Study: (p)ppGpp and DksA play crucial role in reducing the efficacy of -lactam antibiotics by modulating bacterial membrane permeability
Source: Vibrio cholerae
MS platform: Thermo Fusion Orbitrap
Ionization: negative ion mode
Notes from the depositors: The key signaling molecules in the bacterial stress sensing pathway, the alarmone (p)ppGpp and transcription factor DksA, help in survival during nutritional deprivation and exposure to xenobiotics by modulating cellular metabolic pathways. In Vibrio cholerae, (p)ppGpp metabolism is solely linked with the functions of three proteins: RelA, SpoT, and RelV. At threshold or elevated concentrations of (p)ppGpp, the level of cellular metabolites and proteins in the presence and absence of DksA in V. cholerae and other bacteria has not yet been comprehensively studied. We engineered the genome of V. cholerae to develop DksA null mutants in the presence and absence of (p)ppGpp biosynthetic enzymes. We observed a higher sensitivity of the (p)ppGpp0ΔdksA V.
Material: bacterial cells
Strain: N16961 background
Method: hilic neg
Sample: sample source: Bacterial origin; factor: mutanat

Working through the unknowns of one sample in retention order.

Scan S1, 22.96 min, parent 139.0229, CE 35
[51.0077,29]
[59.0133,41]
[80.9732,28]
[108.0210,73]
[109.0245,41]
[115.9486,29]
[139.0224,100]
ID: Ion formula C6H4NO3-; adduct and structure open. The selected precursor is its M+1 isotope peak.

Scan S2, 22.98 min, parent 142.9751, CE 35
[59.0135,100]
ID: Tentative composition C2H4ClO5-. This ion alone may not settle the call. The spectrum may be mixed.

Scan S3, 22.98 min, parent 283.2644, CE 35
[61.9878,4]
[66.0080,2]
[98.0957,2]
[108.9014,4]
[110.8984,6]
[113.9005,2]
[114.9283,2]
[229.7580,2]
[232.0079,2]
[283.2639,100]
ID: Tentative composition C18H35O2-.

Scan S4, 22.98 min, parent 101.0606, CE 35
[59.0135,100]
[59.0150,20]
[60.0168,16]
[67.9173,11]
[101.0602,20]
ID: Tentative composition C5H9O2-.
Peaks: 59.0135 = C2H3O2- (loss of C3H6); 101.0602 = C5H9O2- (precursor)
Possible structures for C5H10O2 [M-H]- (probability): Propyl acetate, CCCOC(C)=O: 0.10; Isopropyl acetate, CC(=O)OC(C)C: 0.06; Tetrahydrofurfuryl alcohol, OCC1CCCO1: 0.03; something else: 0.81

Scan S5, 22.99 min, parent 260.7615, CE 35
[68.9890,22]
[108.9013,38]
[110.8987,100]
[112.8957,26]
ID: Likely inorganic or metal-containing ion. A better scan would help confirm this.

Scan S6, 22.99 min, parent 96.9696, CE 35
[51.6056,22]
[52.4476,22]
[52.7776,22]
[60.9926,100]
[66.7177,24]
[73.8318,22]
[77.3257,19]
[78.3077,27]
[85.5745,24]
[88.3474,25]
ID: Tentative composition CH2ClO3-. A better scan would help confirm this. Some main peaks are unassigned, so the spectrum may be mixed.

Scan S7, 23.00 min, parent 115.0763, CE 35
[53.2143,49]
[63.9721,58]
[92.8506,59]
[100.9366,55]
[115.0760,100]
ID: Tentative composition C6H11O2-. A better scan would help confirm this. Some main peaks are unassigned, so the spectrum may be mixed.

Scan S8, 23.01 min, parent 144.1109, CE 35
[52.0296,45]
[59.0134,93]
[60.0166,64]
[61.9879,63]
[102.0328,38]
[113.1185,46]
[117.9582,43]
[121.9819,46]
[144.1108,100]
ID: Ion formula C8H15O2-; adduct and structure open. The selected precursor is its M+1 isotope peak.

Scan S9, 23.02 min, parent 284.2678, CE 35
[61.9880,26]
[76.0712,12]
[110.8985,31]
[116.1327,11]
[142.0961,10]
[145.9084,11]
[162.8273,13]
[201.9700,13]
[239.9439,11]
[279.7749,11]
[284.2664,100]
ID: Tentative composition C18H35O2-. The selected precursor is its M+1 isotope peak.
